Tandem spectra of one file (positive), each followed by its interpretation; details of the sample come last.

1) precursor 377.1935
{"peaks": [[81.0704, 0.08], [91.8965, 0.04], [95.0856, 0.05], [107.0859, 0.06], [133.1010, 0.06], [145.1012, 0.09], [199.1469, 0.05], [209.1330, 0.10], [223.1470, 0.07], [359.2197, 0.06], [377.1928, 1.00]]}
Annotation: Best ion formula, uncertain: C19H30NaO6+. A better scan would help confirm this. Elutes at 251 s.
Fragment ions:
  m/z 377.1928 C19H30NaO6+ (precursor)
  m/z 209.1330 C16H17+
  m/z 145.1012 C11H13+
  m/z 133.1010 C10H13+
  m/z 107.0859 C8H11+
  m/z 95.0856 C7H11+
  m/z 81.0704 C6H9+

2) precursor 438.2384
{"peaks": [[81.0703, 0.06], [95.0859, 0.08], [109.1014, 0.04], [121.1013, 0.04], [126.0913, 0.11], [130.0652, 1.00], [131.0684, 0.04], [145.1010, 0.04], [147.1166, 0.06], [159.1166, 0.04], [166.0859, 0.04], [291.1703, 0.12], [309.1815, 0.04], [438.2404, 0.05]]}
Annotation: Ion C25H32N3O4+, likely [M+H]+ of C25H31N3O4; structure open. Elutes at 254 s.
Fragment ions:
  m/z 438.2404 C25H32N3O4+ (precursor)
  m/z 291.1703 C16H23N2O3+
  m/z 159.1166 C12H15+
  m/z 147.1166 C11H15+
  m/z 145.1010 C11H13+
  m/z 130.0652 C9H8N+
  m/z 126.0913 C7H12NO+
  m/z 121.1013 C9H13+
  m/z 95.0859 C7H11+
  m/z 81.0703 C6H9+

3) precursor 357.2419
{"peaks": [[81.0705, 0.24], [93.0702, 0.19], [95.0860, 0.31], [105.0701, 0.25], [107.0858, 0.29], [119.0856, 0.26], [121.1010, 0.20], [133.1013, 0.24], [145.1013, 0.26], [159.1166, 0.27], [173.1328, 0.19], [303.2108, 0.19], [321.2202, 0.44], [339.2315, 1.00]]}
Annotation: Precursor loses H2O to 339.2315, 2 H2O to 321.2202, 3 H2O to 303.2108. Low-mass fragments fit 173.1328 C13H17+, 159.1166 C12H15+, 145.1013 C11H13+, 133.1013 C10H13+, 121.1010 C9H13+, 119.0856 C9H11+, 107.0858 C8H11+, 105.0701 C8H9+, 95.0860 C7H11+, 93.0702 C7H9+, 81.0705 C6H9+. Elutes at 255 s.

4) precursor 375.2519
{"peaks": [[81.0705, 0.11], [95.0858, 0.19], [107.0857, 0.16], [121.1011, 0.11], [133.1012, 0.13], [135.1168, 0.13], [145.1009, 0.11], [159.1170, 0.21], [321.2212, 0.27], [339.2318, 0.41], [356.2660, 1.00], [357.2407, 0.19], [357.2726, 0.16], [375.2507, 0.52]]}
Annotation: Precursor loses 2 H2O to 339.2318, 3 H2O to 321.2212. Low-mass fragments fit 159.1170 C12H15+, 145.1009 C11H13+, 135.1168 C10H15+, 133.1012 C10H13+, 121.1011 C9H13+, 107.0857 C8H11+, 95.0858 C7H11+, 81.0705 C6H9+. Elutes at 255 s.

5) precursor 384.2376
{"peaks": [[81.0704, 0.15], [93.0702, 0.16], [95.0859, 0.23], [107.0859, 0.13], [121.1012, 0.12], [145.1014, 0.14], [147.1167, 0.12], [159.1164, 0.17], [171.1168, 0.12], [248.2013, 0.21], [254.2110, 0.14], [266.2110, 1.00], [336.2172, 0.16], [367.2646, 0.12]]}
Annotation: Best ion formula, uncertain: C20H34NO6+. Elutes at 255 s.
Fragment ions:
  m/z 336.2172 C19H30NO4+ (CH4O2 lost)
  m/z 266.2110 C16H28NO2+
  m/z 254.2110 C15H28NO2+
  m/z 248.2013 C16H26NO+
  m/z 171.1168 C13H15+
  m/z 159.1164 C12H15+
  m/z 147.1167 C11H15+
  m/z 145.1014 C11H13+
  m/z 121.1012 C9H13+
  m/z 107.0859 C8H11+
  m/z 95.0859 C7H11+
  m/z 93.0702 C7H9+
  m/z 81.0704 C6H9+

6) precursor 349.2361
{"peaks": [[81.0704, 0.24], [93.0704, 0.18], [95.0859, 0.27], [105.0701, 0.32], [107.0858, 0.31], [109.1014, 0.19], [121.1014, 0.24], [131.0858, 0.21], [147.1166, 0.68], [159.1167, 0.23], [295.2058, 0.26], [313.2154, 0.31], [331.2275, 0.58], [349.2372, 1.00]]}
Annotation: [M+H]+ of C21H32O4; a weak lead is Alfadolone, CC12CC(=O)C3C(CCC4CC(O)CCC43C)C1CCC2C(=O)CO or something close to it. Elutes at 256 s.
Possible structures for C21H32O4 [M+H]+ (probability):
  Alfadolone, CC12CC(=O)C3C(CCC4CC(O)CCC43C)C1CCC2C(=O)CO, p=0.23
  CC(=O)C1(O)CCC2C3CCC4CC(O)CCC4(C)C3C(=O)CC21C, p=0.20
  CC(=O)C1CCC2C3CCC4CC(O)C(O)CC4(C)C3C(=O)CC12C, p=0.07
  other, p=0.50
Fragment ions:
  m/z 349.2372 C21H33O4+ (precursor)
  m/z 331.2275 C21H31O3+ (H2O lost)
  m/z 295.2058 C21H27O+ (3 H2O lost)
  m/z 159.1167 C12H15+
  m/z 147.1166 C11H15+
  m/z 131.0858 C10H11+
  m/z 121.1014 C9H13+
  m/z 109.1014 C8H13+
  m/z 107.0858 C8H11+
  m/z 105.0701 C8H9+
  m/z 95.0859 C7H11+
  m/z 93.0704 C7H9+
  m/z 81.0704 C6H9+

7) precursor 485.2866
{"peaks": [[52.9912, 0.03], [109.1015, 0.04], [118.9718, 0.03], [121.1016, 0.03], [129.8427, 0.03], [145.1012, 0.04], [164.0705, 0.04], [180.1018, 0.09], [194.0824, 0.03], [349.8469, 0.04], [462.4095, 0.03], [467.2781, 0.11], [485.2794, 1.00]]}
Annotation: Precursor loses H2O to 467.2781. Low-mass fragments fit 145.1012 C11H13+, 121.1016 C9H13+, 109.1015 C8H13+. Elutes at 256 s.

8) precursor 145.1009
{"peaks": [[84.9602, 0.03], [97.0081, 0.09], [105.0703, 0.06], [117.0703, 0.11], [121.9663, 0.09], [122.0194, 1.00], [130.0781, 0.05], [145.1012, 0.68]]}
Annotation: Composition C11H13+; not identified further. Possibly formed in the source. Some main peaks are unassigned, so the spectrum may be mixed. Elutes at 257 s.

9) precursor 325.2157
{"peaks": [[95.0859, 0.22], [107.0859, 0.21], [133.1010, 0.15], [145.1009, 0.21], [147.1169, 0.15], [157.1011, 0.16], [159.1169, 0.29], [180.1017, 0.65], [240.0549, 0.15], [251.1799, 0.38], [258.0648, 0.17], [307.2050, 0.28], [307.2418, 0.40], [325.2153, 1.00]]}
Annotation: Composition C22H29O2+; not identified further. Elutes at 258 s.
Fragment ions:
  m/z 325.2153 C22H29O2+ (precursor)
  m/z 307.2050 C22H27O+ (H2O lost)
  m/z 251.1799 C19H23+ (C3H6O2 lost)
  m/z 159.1169 C12H15+
  m/z 157.1011 C12H13+
  m/z 147.1169 C11H15+
  m/z 145.1009 C11H13+
  m/z 133.1010 C10H13+
  m/z 107.0859 C8H11+
  m/z 95.0859 C7H11+

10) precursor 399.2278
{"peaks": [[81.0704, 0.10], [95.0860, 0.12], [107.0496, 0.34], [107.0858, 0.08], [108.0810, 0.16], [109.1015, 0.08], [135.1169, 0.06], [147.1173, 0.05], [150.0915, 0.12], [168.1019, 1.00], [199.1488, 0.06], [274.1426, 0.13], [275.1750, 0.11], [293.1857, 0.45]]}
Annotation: Ion C23H31N2O4+, likely [M+H]+ of C23H30N2O4; structure open. Elutes at 259 s.
Fragment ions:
  m/z 293.1857 C16H25N2O3+
  m/z 275.1750 C16H23N2O2+
  m/z 199.1488 C15H19+
  m/z 168.1019 C9H14NO2+
  m/z 150.0915 C9H12NO+
  m/z 147.1173 C11H15+
  m/z 135.1169 C10H15+
  m/z 109.1015 C8H13+
  m/z 108.0810 C7H10N+
  m/z 107.0858 C8H11+
  m/z 107.0496 C7H7O+
  m/z 95.0860 C7H11+
  m/z 81.0704 C6H9+

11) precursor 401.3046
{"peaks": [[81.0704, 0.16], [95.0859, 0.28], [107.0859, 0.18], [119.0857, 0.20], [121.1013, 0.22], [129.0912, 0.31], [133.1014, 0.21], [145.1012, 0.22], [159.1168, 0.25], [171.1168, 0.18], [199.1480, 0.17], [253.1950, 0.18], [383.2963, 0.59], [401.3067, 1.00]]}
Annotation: Composition C26H41O3+; not identified further. Class: Steroids and steroid derivatives. Elutes at 260 s.
Fragment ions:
  m/z 401.3067 C26H41O3+ (precursor)
  m/z 253.1950 C19H25+
  m/z 199.1480 C15H19+
  m/z 171.1168 C13H15+
  m/z 159.1168 C12H15+
  m/z 145.1012 C11H13+
  m/z 133.1014 C10H13+
  m/z 129.0912 C7H13O2+
  m/z 121.1013 C9H13+
  m/z 119.0857 C9H11+
  m/z 107.0859 C8H11+
  m/z 95.0859 C7H11+
  m/z 81.0704 C6H9+

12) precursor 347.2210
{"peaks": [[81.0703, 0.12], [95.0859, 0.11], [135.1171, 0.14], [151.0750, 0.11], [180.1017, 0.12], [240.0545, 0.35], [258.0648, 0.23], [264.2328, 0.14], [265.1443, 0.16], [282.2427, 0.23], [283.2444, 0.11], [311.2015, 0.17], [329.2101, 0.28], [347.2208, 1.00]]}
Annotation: Composition C21H31O4+; not identified further. Elutes at 263 s.

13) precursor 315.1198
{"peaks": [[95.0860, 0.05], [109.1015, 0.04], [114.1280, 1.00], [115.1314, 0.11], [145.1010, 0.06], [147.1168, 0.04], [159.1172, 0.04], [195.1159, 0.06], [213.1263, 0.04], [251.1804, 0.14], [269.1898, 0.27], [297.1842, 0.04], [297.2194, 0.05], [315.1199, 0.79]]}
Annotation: Best ion formula, uncertain: C16H20NaO5+. Another ion of the same compound would help confirm this. Some main peaks are unassigned, so the spectrum may be mixed. Elutes at 265 s.

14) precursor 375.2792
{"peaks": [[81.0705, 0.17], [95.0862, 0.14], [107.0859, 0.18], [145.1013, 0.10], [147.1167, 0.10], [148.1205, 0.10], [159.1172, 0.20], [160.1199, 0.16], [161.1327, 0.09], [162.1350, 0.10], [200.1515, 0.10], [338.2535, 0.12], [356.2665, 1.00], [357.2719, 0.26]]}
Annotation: Low-mass fragments fit 161.1327 C12H17+, 159.1172 C12H15+, 147.1167 C11H15+, 145.1013 C11H13+, 107.0859 C8H11+, 95.0862 C7H11+, 81.0705 C6H9+. Elutes at 266 s.

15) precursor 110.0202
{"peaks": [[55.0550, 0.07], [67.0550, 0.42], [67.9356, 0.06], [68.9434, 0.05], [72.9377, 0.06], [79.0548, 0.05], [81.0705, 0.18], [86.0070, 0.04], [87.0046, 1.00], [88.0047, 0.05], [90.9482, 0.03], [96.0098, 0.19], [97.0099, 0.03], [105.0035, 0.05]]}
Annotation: Reads as magnesium adduct ion (MgC2H4N3O+). A better scan would help confirm this. Elutes at 267 s.

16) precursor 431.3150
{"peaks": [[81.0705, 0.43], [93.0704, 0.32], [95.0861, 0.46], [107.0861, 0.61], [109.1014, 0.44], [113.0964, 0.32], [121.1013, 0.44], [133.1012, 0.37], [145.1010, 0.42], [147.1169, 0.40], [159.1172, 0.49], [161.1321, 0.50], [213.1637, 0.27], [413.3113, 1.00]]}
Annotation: Composition C27H43O4+; not identified further. Elutes at 267 s.
Fragment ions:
  m/z 213.1637 C16H21+
  m/z 161.1321 C12H17+
  m/z 159.1172 C12H15+
  m/z 147.1169 C11H15+
  m/z 145.1010 C11H13+
  m/z 133.1012 C10H13+
  m/z 121.1013 C9H13+
  m/z 113.0964 C7H13O+
  m/z 109.1014 C8H13+
  m/z 107.0861 C8H11+
  m/z 95.0861 C7H11+
  m/z 93.0704 C7H9+
  m/z 81.0705 C6H9+

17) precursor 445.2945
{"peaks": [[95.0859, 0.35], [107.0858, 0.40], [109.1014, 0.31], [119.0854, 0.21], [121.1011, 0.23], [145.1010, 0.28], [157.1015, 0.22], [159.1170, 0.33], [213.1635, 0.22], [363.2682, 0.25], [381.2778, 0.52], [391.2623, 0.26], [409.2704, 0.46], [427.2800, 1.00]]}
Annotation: Composition C27H41O5+; not identified further. Elutes at 268 s.
Fragment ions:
  m/z 391.2623 C27H35O2+ (3 H2O lost)
  m/z 363.2682 C26H35O+ (CH6O4 lost)
  m/z 213.1635 C16H21+
  m/z 159.1170 C12H15+
  m/z 157.1015 C12H13+
  m/z 145.1010 C11H13+
  m/z 121.1011 C9H13+
  m/z 119.0854 C9H11+
  m/z 109.1014 C8H13+
  m/z 107.0858 C8H11+
  m/z 95.0859 C7H11+

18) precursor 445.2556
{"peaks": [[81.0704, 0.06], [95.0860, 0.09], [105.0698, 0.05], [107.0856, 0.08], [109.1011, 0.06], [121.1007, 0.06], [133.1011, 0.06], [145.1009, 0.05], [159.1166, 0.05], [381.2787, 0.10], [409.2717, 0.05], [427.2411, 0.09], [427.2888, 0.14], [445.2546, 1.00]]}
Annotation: Best ion formula, uncertain: C24H38NaO6+. A better scan would help confirm this. Elutes at 270 s.
Fragment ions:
  m/z 445.2546 C24H38NaO6+ (precursor)
  m/z 159.1166 C12H15+
  m/z 145.1009 C11H13+
  m/z 133.1011 C10H13+
  m/z 121.1007 C9H13+
  m/z 109.1011 C8H13+
  m/z 107.0856 C8H11+
  m/z 105.0698 C8H9+
  m/z 95.0860 C7H11+
  m/z 81.0704 C6H9+

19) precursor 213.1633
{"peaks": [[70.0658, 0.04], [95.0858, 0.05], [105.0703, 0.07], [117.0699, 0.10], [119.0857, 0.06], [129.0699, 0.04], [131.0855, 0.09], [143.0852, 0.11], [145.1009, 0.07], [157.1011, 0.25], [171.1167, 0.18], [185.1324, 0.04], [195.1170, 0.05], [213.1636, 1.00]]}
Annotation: Precursor loses C2H4 to 185.1324, C3H6 to 171.1167, C4H8 to 157.1011, C5H8 to 145.1009. Low-mass fragments fit 171.1167 C13H15+, 157.1011 C12H13+, 145.1009 C11H13+, 143.0852 C11H11+, 131.0855 C10H11+, 129.0699 C10H9+, 119.0857 C9H11+, 117.0699 C9H9+, 105.0703 C8H9+, 95.0858 C7H11+. Elutes at 270 s.

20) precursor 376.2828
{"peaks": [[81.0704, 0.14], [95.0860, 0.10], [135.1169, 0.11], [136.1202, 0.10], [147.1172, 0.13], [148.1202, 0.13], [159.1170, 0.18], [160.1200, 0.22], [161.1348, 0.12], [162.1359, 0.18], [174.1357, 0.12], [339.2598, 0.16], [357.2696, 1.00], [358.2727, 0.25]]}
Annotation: Best ion formula, uncertain: C23H38NO3+. Elutes at 271 s.

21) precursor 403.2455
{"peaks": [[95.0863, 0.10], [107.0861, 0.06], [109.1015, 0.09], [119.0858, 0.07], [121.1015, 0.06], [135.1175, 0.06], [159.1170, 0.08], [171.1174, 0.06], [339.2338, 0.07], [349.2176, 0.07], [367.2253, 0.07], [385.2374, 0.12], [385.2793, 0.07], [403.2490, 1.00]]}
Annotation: Precursor loses 2 H2O to 367.2253. Low-mass fragments fit 171.1174 C13H15+, 159.1170 C12H15+, 135.1175 C10H15+, 121.1015 C9H13+, 119.0858 C9H11+, 109.1015 C8H13+, 107.0861 C8H11+. Elutes at 271 s.

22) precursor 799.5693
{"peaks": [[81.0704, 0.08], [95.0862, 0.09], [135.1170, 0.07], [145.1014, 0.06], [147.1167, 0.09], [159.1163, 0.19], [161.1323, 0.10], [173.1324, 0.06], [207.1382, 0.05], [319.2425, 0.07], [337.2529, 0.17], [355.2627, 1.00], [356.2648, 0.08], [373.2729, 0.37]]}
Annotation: Low-mass fragments fit 173.1324 C13H17+, 161.1323 C12H17+, 147.1167 C11H15+, 145.1014 C11H13+, 135.1170 C10H15+, 95.0862 C7H11+, 81.0704 C6H9+. Elutes at 273 s.

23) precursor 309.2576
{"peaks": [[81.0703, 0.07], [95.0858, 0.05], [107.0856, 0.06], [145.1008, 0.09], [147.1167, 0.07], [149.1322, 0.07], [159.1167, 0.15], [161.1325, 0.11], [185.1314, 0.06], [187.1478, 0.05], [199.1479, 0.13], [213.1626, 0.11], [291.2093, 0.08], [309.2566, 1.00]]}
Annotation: Best ion formula, uncertain: C23H33+. This spectrum alone may not be enough to confirm it. Elutes at 273 s.
Fragment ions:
  m/z 309.2566 C23H33+ (precursor)
  m/z 199.1479 C15H19+
  m/z 187.1478 C14H19+
  m/z 161.1325 C12H17+
  m/z 159.1167 C12H15+
  m/z 149.1322 C11H17+
  m/z 147.1167 C11H15+
  m/z 145.1008 C11H13+
  m/z 107.0856 C8H11+
  m/z 95.0858 C7H11+
  m/z 81.0703 C6H9+

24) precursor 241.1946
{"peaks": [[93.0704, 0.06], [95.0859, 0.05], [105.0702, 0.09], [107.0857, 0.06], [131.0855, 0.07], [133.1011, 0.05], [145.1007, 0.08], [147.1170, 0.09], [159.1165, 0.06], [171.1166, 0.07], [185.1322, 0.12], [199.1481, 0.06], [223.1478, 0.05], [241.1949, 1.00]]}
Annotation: Ion C18H25+, likely [M+H-2H2O]+ of C18H28O2; structure open. Elutes at 274 s.
Possible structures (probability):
  19 norandrosterone, CC12CCC3C4CCC(O)CC4CCC3C1CCC2=O as [M+H-2H2O]+, p=0.21
  CC1=C2CCC3C4=C(CCC3C2CC1)CC(O)CC4 as [M+H-H2O]+, p=0.08
  CC12CCC3C4=C(CCCC4)CCC3C1CCC2=O as [M+H-H2O]+, p=0.03
  other, p=0.68
Fragment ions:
  m/z 241.1949 C18H25+ (precursor)
  m/z 199.1481 C15H19+ (C3H6 lost)
  m/z 185.1322 C14H17+ (C4H8 lost)
  m/z 171.1166 C13H15+ (C5H10 lost)
  m/z 159.1165 C12H15+ (C6H10 lost)
  m/z 147.1170 C11H15+ (C7H10 lost)
  m/z 145.1007 C11H13+ (C7H12 lost)
  m/z 133.1011 C10H13+
  m/z 131.0855 C10H11+
  m/z 107.0857 C8H11+
  m/z 105.0702 C8H9+
  m/z 95.0859 C7H11+
  m/z 93.0704 C7H9+

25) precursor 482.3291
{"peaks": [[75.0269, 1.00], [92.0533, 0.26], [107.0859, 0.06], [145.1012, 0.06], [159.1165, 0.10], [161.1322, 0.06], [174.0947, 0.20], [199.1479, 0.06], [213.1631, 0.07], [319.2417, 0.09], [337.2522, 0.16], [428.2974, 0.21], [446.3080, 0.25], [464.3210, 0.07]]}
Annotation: [M+H]+ of C27H47NO4S; a weak lead is CSCCNC(=O)CCC(C)C1CCC2C3C(O)CC4CC(O)CCC4(C)C3CC(O)C12C or something close to it. Class: Steroids and steroid derivatives. Elutes at 276 s.
Possible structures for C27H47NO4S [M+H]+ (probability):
  CSCCNC(=O)CCC(C)C1CCC2C3C(O)CC4CC(O)CCC4(C)C3CC(O)C12C, p=0.37
  CSCCNC(=O)CCC(C)C1CCC2C3C(O)C(O)C4CC(O)CCC4(C)C3CCC12C, p=0.14
  CSCCNC(=O)CCC(C)C1C(O)CC2C3C(O)CC4CC(O)CCC4(C)C3CCC21C (in silico), p=0.03
  other, p=0.46
Fragment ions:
  m/z 464.3210 C27H46NO3S+ (H2O lost)
  m/z 446.3080 C27H44NO2S+ (2 H2O lost)
  m/z 428.2974 C27H42NOS+ (3 H2O lost)
  m/z 337.2522 C24H33O+
  m/z 319.2417 C24H31+
  m/z 213.1631 C16H21+
  m/z 199.1479 C15H19+
  m/z 174.0947 C8H16NOS+
  m/z 161.1322 C12H17+
  m/z 159.1165 C12H15+
  m/z 145.1012 C11H13+
  m/z 107.0859 C8H11+
  m/z 92.0533 C3H10NS+
  m/z 75.0269 C3H7S+

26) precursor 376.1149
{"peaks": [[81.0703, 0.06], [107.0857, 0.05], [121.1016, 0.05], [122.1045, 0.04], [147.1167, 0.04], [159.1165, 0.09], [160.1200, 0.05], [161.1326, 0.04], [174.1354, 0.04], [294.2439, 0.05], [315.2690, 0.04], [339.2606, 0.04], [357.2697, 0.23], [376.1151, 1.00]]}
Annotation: Composition C20H19NNaO5+; not identified further. Another ion of the same compound would help confirm this. Elutes at 276 s.

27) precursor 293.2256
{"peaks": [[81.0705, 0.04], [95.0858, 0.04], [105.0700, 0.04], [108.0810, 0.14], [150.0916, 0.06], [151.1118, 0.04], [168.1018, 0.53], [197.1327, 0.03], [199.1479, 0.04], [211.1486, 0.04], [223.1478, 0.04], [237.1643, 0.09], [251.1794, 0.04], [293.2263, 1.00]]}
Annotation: Best ion formula, uncertain: C22H29+. Another ion of the same compound would help confirm this. Elutes at 276 s.

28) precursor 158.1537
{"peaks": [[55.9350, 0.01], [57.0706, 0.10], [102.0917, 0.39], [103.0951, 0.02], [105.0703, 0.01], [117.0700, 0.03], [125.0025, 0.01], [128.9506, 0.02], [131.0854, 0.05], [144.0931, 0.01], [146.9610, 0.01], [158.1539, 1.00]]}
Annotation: Ion C9H20NO+, likely [M+H]+ of C9H19NO; structure open. A better scan would help confirm this. Elutes at 277 s.
Fragment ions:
  m/z 158.1539 C9H20NO+ (precursor)
  m/z 102.0917 C5H12NO+ (C4H8 lost)
  m/z 57.0706 C4H9+

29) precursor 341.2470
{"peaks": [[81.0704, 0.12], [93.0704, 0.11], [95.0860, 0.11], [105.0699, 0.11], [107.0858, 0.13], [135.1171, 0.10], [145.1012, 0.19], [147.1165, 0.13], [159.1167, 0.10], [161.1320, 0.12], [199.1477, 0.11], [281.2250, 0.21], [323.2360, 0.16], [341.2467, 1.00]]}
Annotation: Ion C23H33O2+, likely [M+H-2H2O]+ of C23H36O4; structure open. Elutes at 277 s.
Possible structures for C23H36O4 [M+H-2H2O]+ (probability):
  CC(CC(=O)O)C1CCC2C3C=CC4CC(O)CCC4(C)C3CC(O)C12C, p=0.08
  CC(CC(=O)O)C1C=CC2C3C(O)CC4CC(O)CCC4(C)C3CCC12C (in silico), p=0.03
  other, p=0.89
Fragment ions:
  m/z 341.2467 C23H33O2+ (precursor)
  m/z 199.1477 C15H19+
  m/z 161.1320 C12H17+
  m/z 159.1167 C12H15+
  m/z 147.1165 C11H15+
  m/z 145.1012 C11H13+
  m/z 135.1171 C10H15+
  m/z 107.0858 C8H11+
  m/z 105.0699 C8H9+
  m/z 95.0860 C7H11+
  m/z 93.0704 C7H9+
  m/z 81.0704 C6H9+

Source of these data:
Source: Rattus norvegicus
Mass spectrometer: Q Exactive
Sample metadata: time: time point 3; treatment: prebiotic diet (GOS and polydextrose); sleep: ad libitum; strain: Sprague Dawley; method: C18 reverse phase, positive mode, Q Exactive; material: feces; latitude and longitude as deposited: 42.06 N, 87.67 W; extract: methanol-water methanol-water (1:1)
Dataset: ONR Primary - Stool and Plasma
Tags: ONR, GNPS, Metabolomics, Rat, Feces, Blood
